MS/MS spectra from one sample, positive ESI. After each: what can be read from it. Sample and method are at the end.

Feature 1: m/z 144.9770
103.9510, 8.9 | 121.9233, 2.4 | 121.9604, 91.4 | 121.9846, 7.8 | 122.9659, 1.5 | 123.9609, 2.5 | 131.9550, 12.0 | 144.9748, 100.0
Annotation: Reads as inorganic or metal-containing ion. It comes off at 9.9 min.

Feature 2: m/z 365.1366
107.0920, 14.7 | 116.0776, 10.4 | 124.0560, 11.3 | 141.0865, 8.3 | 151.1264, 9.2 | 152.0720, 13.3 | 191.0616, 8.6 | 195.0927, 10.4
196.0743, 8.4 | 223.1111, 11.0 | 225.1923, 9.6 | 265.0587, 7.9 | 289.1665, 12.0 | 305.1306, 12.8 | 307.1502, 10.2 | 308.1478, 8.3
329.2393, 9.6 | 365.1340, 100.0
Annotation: Tentative composition C20H22NaO5+. This ion alone may not settle the call. It comes off at 9.8 min.

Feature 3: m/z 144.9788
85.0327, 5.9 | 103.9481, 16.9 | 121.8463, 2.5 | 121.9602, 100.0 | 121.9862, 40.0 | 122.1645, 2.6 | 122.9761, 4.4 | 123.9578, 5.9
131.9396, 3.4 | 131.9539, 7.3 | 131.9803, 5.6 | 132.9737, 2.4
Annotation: Reads as inorganic or metal-containing ion. It comes off at 9.9 min.

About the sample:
Organism: Homo sapiens
Mass spectrometer: maXis
Preparation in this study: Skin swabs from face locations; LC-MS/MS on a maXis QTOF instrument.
Treatment: Colgate facial cleanser
Time: day 1, 8 hours after first use
Material: facial skin swab
Dataset: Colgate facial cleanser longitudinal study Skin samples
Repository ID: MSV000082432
